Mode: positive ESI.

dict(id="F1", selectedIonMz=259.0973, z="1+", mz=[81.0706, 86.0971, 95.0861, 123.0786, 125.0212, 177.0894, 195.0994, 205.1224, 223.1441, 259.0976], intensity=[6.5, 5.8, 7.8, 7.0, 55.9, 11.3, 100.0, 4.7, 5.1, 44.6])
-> Ion C10H20NaO4S+, likely [M+Na]+ of C10H20O4S; structure open. This ion alone may not settle the call. (p = 0.83). Elutes at 4.2 min.
Peaks:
- 81.0706 = C6H9+
- 95.0861 = C7H11+
- 123.0786 = C6H12NaO+
- 125.0212 = C4H6NaO3+
- 195.0994 = C9H16NaO3+ (loss of CH4OS)
- 259.0976 = C10H20NaO4S+ (precursor)

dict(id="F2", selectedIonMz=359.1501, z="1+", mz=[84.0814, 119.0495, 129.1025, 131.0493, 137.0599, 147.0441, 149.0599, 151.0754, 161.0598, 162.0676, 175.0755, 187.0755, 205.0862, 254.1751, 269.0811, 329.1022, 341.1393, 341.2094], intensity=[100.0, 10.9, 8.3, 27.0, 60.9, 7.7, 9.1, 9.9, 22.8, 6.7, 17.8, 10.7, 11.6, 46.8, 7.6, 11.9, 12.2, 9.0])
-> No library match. No confident formula. Losses from the precursor: H2O to 341.1393. Fragments with one fitting formula: 129.1025 C6H13N2O+, 84.0814 C5H10N+. Commonly read as 84.0814 (lysine or pipecolate immonium), though other structures fit. Elutes at 4.2 min.

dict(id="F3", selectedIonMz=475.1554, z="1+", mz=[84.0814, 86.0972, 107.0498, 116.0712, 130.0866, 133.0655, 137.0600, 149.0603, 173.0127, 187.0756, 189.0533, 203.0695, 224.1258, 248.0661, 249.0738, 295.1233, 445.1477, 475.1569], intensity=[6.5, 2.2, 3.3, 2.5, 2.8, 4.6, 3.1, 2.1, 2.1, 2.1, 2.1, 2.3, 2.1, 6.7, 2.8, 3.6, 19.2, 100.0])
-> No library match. No confident formula. Fragments with one fitting formula: 130.0866 C6H12NO2+, 116.0712 C5H10NO2+, 107.0498 C7H7O+, 86.0972 C5H12N+, 84.0814 C5H10N+. Commonly read as 84.0814 (lysine or pipecolate immonium), though other structures fit. Elutes at 4.3 min.

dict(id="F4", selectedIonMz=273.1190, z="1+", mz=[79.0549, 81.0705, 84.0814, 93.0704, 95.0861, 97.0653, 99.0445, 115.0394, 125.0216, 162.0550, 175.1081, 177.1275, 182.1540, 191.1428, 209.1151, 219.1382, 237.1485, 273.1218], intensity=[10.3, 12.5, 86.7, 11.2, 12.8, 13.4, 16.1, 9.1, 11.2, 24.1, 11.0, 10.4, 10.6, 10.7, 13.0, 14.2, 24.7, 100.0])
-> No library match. Tentative formulas, best first: C10H17N4O5+ (67% of fragment height). Fragments with one fitting formula: 84.0814 C5H10N+. Commonly read as 84.0814 (lysine or pipecolate immonium), though other structures fit. Elutes at 4.3 min.

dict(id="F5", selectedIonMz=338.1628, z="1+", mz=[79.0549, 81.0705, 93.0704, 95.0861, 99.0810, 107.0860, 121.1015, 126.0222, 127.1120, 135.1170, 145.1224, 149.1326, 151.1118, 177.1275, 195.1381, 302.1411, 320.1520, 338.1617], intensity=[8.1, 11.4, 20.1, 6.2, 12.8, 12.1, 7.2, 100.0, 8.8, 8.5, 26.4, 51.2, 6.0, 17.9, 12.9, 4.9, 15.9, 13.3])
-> Ion C14H28NO6S+, likely [M+H]+ of C14H27NO6S; structure open. (p = 0.73). Elutes at 4.3 min.
Peaks:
- 79.0549 = C6H7+
- 81.0705 = C6H9+
- 93.0704 = C7H9+
- 95.0861 = C7H11+
- 99.0810 = C6H11O+
- 107.0860 = C8H11+
- 121.1015 = C9H13+
- 126.0222 = C2H8NO3S+
- 127.1120 = C8H15O+
- 135.1170 = C10H15+
- 145.1224 = C8H17O2+
- 149.1326 = C11H17+
- 151.1118 = C10H15O+
- 177.1275 = C12H17O+
- 195.1381 = C12H19O2+
- 338.1617 = C14H28NO6S+ (precursor)

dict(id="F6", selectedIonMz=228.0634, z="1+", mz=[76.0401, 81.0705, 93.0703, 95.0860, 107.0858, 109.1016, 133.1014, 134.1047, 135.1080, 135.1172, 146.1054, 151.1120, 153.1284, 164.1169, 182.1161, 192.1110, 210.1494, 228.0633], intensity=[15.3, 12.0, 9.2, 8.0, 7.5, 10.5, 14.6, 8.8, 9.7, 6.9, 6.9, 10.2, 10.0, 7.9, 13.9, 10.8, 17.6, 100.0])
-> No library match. No confident formula. Fragments with one fitting formula: 93.0703 C7H9+, 81.0705 C6H9+, 76.0401 C2H6NO2+. Elutes at 4.3 min.

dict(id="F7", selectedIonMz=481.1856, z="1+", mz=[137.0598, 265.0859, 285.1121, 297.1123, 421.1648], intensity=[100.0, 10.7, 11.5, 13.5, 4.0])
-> Best ion formula, uncertain: C27H29O8+. (p = 0.86). Elutes at 4.4 min.
Peaks:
- 137.0598 = C8H9O2+
- 265.0859 = C17H13O3+
- 285.1121 = C17H17O4+
- 297.1123 = C18H17O4+
- 421.1648 = C25H25O6+ (loss of C2H4O2)

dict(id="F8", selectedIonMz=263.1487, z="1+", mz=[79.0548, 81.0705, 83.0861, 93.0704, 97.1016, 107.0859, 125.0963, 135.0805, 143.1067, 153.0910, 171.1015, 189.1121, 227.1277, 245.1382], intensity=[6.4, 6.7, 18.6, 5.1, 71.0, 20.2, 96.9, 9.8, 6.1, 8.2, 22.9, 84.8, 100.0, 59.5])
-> Probably MG 9:1;O2, C12H22O6, as [M+H]+. (p = 0.77). Elutes at 4.4 min.
Peaks:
- 79.0548 = C6H7+
- 81.0705 = C6H9+
- 83.0861 = C6H11+
- 93.0704 = C7H9+
- 97.1016 = C7H13+
- 107.0859 = C8H11+
- 125.0963 = C8H13O+
- 135.0805 = C9H11O+
- 143.1067 = C8H15O2+
- 153.0910 = C9H13O2+
- 171.1015 = C9H15O3+ (loss of C3H8O3)
- 189.1121 = C9H17O4+ (loss of C3H6O2)
- 227.1277 = C12H19O4+ (loss of 2 H2O)
- 245.1382 = C12H21O5+ (loss of H2O)

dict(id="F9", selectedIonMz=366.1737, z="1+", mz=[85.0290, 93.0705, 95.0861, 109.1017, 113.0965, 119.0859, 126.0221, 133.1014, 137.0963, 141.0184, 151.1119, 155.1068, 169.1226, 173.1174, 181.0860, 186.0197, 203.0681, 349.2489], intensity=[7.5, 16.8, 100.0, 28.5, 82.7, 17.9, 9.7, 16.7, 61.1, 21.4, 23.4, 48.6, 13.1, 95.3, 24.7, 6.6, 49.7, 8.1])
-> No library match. Tentative formulas, best first: C19H28NO4S+ (90% of fragment height). If right, neutral C19H27NO4S, [M+H]+. If C19H28NO4S+: fragments: 181.0860 C10H13O3+, 173.1174 C9H17O3+, 169.1226 C10H17O2+, 155.1068 C9H15O2+, 151.1119 C10H15O+, 141.0184 C6H5O4+, 137.0963 C9H13O+, 133.1014 C10H13+, 126.0221 C2H8NO3S+, 119.0859 C9H11+, 113.0965 C7H13O+, 109.1017 C8H13+, 95.0861 C7H11+, 93.0705 C7H9+, 85.0290 C4H5O2+. Elutes at 4.4 min.

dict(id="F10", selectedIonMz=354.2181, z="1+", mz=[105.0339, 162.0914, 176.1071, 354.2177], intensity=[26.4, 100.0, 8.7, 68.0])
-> [M+H]+ of C21H27N3O2, probably N-[4-(3-benzamidopropylamino)butyl]benzamide, O=C(NCCCCNCCCNC(=O)c1ccccc1)c1ccccc1. (p = 0.72). Elutes at 4.5 min.
Peaks:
- 105.0339 = C7H5O+ benzoyl
- 162.0914 = C10H12NO+ from *CCCNC(=O)c1ccccc1
- 176.1071 = C11H14NO+ from *CCCCNC(=O)c1ccccc1
- 354.2177 = C21H28N3O2+ (precursor)
Candidates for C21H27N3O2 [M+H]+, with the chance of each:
- N-[4-(3-benzamidopropylamino)butyl]benzamide, O=C(NCCCCNCCCNC(=O)c1ccccc1)c1ccccc1: 0.72
- other: 0.28

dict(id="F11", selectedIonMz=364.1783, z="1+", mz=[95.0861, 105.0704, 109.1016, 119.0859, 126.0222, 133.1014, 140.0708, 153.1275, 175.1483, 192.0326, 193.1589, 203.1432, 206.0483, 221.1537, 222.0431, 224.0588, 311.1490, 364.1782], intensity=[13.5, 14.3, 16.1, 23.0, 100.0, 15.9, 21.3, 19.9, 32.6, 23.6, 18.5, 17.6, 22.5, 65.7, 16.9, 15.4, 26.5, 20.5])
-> Ion C16H30NO6S+, likely [M+H]+ of C16H29NO6S; structure open. This scan alone may not settle the call. (p = 0.77). Elutes at 4.5 min.
Peaks:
- 95.0861 = C7H11+
- 105.0704 = C8H9+
- 109.1016 = C8H13+
- 119.0859 = C9H11+
- 126.0222 = C2H8NO3S+
- 133.1014 = C10H13+
- 140.0708 = C7H10NO2+
- 153.1275 = C10H17O+
- 175.1483 = C13H19+
- 192.0326 = C6H10NO4S+
- 193.1589 = C13H21O+
- 203.1432 = C14H19O+
- 206.0483 = C7H12NO4S+
- 221.1537 = C14H21O2+
- 222.0431 = C7H12NO5S+
- 224.0588 = C7H14NO5S+
- 364.1782 = C16H30NO6S+ (precursor)
Candidates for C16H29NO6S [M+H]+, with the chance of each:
- CCCCCC(=O)CCC(=O)CCCCC(=O)NCCS(=O)(=O)O (in silico): 0.11
- other: 0.89

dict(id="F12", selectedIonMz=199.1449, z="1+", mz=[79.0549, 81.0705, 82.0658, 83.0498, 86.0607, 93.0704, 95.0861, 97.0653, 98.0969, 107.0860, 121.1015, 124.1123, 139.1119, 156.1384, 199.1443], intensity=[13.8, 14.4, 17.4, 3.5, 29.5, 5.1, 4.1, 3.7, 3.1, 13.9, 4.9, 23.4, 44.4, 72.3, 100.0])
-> Ion C10H19N2O2+, likely [M+H]+ of C10H18N2O2; structure open. (p = 0.79). Elutes at 4.6 min.
Peaks:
- 79.0549 = C6H7+
- 81.0705 = C6H9+
- 82.0658 = C5H8N+
- 83.0498 = C5H7O+
- 86.0607 = C4H8NO+
- 93.0704 = C7H9+
- 95.0861 = C7H11+
- 97.0653 = C6H9O+
- 98.0969 = C6H12N+
- 107.0860 = C8H11+ (loss of C2H8N2O2)
- 121.1015 = C9H13+ (loss of CH6N2O2)
- 124.1123 = C8H14N+ (loss of C2H5NO2)
- 139.1119 = C9H15O+ (loss of CH4N2O)
- 156.1384 = C9H18NO+ (loss of HNCO)
- 199.1443 = C10H19N2O2+ (precursor)

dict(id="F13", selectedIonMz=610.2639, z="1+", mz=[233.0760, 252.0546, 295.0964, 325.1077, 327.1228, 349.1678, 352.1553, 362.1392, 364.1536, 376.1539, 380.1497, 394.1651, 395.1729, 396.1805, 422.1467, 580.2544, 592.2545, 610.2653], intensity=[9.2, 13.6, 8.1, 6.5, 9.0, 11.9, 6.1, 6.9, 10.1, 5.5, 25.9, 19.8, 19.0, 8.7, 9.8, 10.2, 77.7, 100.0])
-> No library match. No confident formula. Losses from the precursor: H2O to 592.2545, CH2O to 580.2544. Elutes at 4.6 min.

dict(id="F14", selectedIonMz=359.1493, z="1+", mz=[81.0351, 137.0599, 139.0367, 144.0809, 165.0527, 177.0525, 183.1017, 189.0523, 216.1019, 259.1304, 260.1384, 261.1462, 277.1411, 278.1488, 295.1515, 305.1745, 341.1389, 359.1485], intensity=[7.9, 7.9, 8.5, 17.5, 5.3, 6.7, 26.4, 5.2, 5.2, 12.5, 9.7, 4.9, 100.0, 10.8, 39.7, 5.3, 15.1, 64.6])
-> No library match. No confident formula. Losses from the precursor: H2O to 341.1389. Fragments with one fitting formula: 144.0809 C10H10N+. Elutes at 4.6 min.

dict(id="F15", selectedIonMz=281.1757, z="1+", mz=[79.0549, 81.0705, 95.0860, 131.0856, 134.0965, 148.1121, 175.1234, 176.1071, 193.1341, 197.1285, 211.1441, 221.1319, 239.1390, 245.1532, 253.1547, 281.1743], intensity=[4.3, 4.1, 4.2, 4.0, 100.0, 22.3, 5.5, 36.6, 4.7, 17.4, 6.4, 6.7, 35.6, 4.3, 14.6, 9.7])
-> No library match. No confident formula. Fragments with one fitting formula: 148.1121 C10H14N+, 134.0965 C9H12N+. Elutes at 4.7 min.

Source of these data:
Organism or sample type: Mus musculus
Mass spectrometer: Q Exactive
Study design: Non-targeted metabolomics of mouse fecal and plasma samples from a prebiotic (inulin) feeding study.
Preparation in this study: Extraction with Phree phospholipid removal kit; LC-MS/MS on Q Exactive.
Extract: Phree phospholipid removal kit
Treatment: inulin prebiotic
Dataset: Plasma and Fecal Samples
